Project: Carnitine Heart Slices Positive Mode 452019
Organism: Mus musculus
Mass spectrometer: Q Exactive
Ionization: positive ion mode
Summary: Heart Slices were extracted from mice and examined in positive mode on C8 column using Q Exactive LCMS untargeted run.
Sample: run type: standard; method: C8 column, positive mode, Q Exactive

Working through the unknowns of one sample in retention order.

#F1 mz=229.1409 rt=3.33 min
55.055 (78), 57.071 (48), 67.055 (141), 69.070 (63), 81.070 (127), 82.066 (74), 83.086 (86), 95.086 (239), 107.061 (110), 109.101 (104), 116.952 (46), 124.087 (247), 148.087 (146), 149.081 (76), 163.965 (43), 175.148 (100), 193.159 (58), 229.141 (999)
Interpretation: Likely formula C10H22O4 ([M+Na]+, ion C10H22NaO4+). This ion alone may not settle the call.
Peak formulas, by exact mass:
- 229.141 = C10H22NaO4+ precursor
- 149.081 = C6H13O4+ (C4H9Na lost)
- 109.101 = C8H13+
- 95.086 = C7H11+
- 83.086 = C6H11+
- 81.070 = C6H9+
- 69.070 = C5H9+
- 67.055 = C5H7+
- 57.071 = C4H9+
- 55.055 = C4H7+

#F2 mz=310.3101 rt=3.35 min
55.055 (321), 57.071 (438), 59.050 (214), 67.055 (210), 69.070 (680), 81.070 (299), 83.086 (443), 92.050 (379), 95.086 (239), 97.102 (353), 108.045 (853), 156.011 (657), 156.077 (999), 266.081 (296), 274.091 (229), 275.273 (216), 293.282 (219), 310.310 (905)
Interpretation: Composition C20H40NO+; not identified further. A better scan would help confirm this.
Peak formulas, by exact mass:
- 310.310 = C20H40NO+ precursor
- 275.273 = C20H35+ (H2O + NH3 lost)
- 97.102 = C7H13+
- 95.086 = C7H11+
- 83.086 = C6H11+
- 81.070 = C6H9+
- 69.070 = C5H9+
- 67.055 = C5H7+
- 59.050 = C3H7O+
- 57.071 = C4H9+
- 55.055 = C4H7+

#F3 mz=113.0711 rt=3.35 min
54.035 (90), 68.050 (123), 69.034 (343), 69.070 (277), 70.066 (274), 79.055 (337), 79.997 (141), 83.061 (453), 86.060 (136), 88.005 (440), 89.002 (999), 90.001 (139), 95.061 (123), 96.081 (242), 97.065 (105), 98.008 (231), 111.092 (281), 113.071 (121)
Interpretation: Composition C5H9N2O+; not identified further.

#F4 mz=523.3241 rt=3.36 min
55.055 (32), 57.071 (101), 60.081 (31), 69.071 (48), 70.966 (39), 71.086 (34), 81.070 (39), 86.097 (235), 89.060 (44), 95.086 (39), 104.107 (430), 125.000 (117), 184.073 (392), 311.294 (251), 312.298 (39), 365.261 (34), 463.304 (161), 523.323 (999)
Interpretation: Mass differences fit C2H4O2 to 463.304. By mass alone: 104.107 C5H14NO+, 95.086 C7H11+, 89.060 C4H9O2+, 86.097 C5H12N+, 81.070 C6H9+, 71.086 C5H11+. Formula: undetermined. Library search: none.

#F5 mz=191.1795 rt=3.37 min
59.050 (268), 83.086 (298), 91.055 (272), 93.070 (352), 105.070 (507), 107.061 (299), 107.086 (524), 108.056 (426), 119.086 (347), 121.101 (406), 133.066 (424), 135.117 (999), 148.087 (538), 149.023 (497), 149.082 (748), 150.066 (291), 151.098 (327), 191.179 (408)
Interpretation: Composition C14H23+; not identified further.

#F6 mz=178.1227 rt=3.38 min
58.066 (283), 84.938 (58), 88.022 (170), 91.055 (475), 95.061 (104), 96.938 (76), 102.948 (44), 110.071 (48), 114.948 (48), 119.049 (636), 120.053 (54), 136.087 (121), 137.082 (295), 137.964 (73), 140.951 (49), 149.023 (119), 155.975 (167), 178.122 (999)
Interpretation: Likely formula C11H16NO ([M]+, ion C11H16NO+).
Possible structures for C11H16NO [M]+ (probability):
- trimethyl(phenacyl)azanium, C[N+](C)(C)CC(=O)c1ccccc1, p=0.32
- (3-formylphenyl)methyl-trimethylazanium, C[N+](C)(C)Cc1cccc(C=O)c1, p=0.04
- (2-formylphenyl)methyl-trimethylazanium, C[N+](C)(C)Cc1ccccc1C=O, p=0.03
- other, p=0.61
Peak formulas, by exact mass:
- 178.122 = C11H16NO+ precursor
- 119.049 = C8H7O+ (C3H9N lost)
- 91.055 = C7H7+ (C4H9NO lost)
- 58.066 = C3H8N+

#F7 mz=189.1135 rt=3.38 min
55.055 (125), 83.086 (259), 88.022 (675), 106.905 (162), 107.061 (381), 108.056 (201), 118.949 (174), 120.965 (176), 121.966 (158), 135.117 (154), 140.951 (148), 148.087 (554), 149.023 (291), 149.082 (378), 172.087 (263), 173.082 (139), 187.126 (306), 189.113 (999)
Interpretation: Tentative composition C10H13N4+. This ion alone may not settle the call.

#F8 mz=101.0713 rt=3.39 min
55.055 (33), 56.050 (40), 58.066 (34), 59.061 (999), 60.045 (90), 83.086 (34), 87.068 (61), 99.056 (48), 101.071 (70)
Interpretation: Likely formula C4H8N2O ([M+H]+, ion C4H9N2O+).
Peak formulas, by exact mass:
- 101.071 = C4H9N2O+ precursor
- 60.045 = C2H6NO+ (C2H3N lost)
- 59.061 = C2H7N2+ (C2H2O lost)
- 56.050 = C3H6N+ (CH3NO lost)

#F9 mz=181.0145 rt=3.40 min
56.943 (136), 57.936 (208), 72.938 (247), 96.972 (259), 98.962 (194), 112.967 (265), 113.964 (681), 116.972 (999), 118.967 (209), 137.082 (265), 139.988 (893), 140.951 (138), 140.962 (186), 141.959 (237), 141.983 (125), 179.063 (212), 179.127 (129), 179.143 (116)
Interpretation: Reads as inorganic or metal-containing ion.

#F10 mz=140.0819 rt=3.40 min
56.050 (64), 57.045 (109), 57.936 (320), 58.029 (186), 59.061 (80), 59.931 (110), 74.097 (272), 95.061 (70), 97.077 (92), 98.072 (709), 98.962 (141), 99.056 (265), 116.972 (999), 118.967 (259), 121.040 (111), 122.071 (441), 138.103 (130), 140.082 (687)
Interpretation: Likely formula C6H9N3O ([M+H]+, ion C6H10N3O+).

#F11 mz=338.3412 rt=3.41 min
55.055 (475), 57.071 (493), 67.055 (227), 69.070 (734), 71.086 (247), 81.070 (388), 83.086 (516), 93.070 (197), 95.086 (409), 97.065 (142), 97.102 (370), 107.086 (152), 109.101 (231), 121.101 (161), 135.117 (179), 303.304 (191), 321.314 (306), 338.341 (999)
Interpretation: A weak lead: FA 22:1 amide, C22H43NO, [M+H]+.
Peak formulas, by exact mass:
- 338.341 = C22H44NO+ precursor
- 303.304 = C22H39+ (H2O + NH3 lost)
- 135.117 = C10H15+
- 121.101 = C9H13+
- 109.101 = C8H13+
- 107.086 = C8H11+
- 97.102 = C7H13+
- 97.065 = C6H9O+
- 95.086 = C7H11+
- 93.070 = C7H9+
- 83.086 = C6H11+
- 81.070 = C6H9+
- 71.086 = C5H11+
- 69.070 = C5H9+
- 67.055 = C5H7+
- 57.071 = C4H9+
- 55.055 = C4H7+

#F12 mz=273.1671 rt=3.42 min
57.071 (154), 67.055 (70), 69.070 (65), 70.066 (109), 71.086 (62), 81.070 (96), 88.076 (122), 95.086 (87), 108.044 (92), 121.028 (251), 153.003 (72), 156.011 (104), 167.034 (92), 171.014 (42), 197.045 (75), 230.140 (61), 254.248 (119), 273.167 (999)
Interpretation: By mass alone: 108.044 C6H6NO+, 95.086 C7H11+, 88.076 C4H10NO+, 81.070 C6H9+, 71.086 C5H11+, 69.070 C5H9+. Formula: undetermined. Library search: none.

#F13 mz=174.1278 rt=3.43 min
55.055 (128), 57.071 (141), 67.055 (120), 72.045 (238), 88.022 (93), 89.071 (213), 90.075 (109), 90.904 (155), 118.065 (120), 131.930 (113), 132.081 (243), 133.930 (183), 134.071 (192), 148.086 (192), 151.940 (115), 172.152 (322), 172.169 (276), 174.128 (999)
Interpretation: Tentative composition C12H16N+.

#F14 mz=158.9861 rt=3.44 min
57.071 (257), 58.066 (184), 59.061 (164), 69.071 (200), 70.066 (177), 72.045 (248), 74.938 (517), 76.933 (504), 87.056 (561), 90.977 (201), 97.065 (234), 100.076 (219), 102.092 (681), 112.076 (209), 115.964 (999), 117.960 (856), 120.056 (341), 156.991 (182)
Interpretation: Reads as inorganic or metal-containing ion. A better scan would help confirm this.

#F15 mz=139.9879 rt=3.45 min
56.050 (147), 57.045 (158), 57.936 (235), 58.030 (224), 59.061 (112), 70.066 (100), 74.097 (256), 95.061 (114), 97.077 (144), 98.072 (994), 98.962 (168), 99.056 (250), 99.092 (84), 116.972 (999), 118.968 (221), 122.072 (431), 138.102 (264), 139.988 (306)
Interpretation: Formula: undetermined. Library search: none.

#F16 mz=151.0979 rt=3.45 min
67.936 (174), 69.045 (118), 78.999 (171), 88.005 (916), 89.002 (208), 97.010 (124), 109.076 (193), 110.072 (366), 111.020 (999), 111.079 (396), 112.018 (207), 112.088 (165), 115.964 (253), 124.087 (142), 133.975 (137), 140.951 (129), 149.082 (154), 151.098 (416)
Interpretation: Composition C7H11N4+; not identified further. Much of the strong signal is not assigned to this ion.

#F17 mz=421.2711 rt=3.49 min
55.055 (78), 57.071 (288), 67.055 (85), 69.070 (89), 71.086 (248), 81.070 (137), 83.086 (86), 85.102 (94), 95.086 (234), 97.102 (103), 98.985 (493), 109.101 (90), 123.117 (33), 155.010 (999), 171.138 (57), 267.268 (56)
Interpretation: Tentative composition C21H42O6P+.
Possible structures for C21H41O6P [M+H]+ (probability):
- CPA(18:0/0:0), CCCCCCCCCCCCCCCCCC(=O)OCC1COP(=O)(O)O1, p=0.41
- other, p=0.59
Peak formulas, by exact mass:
- 267.268 = C18H35O+
- 171.138 = C10H19O2+
- 155.010 = C3H8O5P+
- 109.101 = C8H13+
- 98.985 = H4O4P+
- 97.102 = C7H13+
- 95.086 = C7H11+
- 85.102 = C6H13+
- 83.086 = C6H11+
- 81.070 = C6H9+
- 71.086 = C5H11+
- 69.070 = C5H9+
- 67.055 = C5H7+
- 57.071 = C4H9+
- 55.055 = C4H7+

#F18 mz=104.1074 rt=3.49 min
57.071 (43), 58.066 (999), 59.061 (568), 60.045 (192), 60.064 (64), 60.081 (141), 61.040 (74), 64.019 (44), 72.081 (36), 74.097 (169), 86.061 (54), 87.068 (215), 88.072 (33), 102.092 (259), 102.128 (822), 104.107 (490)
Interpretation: Tentative composition C5H14NO+.

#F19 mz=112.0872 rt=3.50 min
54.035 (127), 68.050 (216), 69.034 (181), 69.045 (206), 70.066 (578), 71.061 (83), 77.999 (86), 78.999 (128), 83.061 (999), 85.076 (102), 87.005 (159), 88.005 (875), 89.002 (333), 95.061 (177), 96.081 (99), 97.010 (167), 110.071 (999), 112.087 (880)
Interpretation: Likely formula C5H9N3 ([M+H]+, ion C5H10N3+).

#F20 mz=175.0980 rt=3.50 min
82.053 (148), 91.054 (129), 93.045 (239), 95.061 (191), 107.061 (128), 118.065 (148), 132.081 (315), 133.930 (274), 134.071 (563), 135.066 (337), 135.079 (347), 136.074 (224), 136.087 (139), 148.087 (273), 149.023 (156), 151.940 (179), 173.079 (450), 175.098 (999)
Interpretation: Composition C9H11N4+; not identified further. A better scan would help confirm this.
Peak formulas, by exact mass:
- 175.098 = C9H11N4+ precursor
- 148.087 = C8H10N3+ (HCN lost)
- 136.087 = C7H10N3+ (C2HN lost)
- 136.074 = C6H8N4+•
- 135.079 = C7H9N3+•
- 135.066 = C6H7N4+ (C3H4 lost)
- 134.071 = C7H8N3+ (C2H3N lost)
- 118.065 = C8H8N+ (CH3N3 lost)
- 107.061 = C6H7N2+ (C3H4N2 lost)
- 95.061 = C5H7N2+ (C4H4N2 lost)
- 93.045 = C5H5N2+ (C4H6N2 lost)
- 91.054 = C7H7+ (C2H4N4 lost)

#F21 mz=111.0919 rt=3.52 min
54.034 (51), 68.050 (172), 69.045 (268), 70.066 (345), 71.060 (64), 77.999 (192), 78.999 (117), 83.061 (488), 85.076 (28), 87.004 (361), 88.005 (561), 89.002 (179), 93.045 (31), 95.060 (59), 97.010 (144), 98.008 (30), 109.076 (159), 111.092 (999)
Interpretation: Composition C6H11N2+; not identified further.

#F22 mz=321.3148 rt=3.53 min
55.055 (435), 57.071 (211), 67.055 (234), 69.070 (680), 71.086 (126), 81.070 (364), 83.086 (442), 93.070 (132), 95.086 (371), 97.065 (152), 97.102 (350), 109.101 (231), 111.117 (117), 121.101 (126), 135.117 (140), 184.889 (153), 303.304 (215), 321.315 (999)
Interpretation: Likely formula C22H42O2 ([M+H-H2O]+, ion C22H41O+). Class: Fatty Acyls.
Peak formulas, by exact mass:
- 321.315 = C22H41O+ precursor
- 303.304 = C22H39+ (H2O lost)
- 135.117 = C10H15+
- 121.101 = C9H13+
- 111.117 = C8H15+
- 109.101 = C8H13+
- 97.102 = C7H13+
- 97.065 = C6H9O+
- 95.086 = C7H11+
- 93.070 = C7H9+
- 83.086 = C6H11+
- 81.070 = C6H9+
- 71.086 = C5H11+
- 69.070 = C5H9+
- 67.055 = C5H7+
- 57.071 = C4H9+
- 55.055 = C4H7+

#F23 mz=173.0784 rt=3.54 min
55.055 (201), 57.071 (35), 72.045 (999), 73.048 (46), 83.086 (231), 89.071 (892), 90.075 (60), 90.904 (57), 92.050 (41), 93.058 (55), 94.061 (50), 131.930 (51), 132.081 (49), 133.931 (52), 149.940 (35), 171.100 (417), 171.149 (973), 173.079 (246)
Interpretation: Formula: undetermined. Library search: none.

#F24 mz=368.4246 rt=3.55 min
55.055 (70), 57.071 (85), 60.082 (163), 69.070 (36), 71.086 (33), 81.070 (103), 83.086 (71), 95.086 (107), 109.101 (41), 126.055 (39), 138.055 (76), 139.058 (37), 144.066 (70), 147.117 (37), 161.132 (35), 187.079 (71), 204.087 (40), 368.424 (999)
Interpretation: Tentative composition C25H54N+.

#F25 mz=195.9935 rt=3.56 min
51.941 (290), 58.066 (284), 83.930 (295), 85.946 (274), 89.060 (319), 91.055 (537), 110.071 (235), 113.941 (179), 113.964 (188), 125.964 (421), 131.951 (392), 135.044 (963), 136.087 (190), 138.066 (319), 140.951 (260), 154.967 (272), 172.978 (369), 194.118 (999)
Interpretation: Reads as inorganic or metal-containing ion.
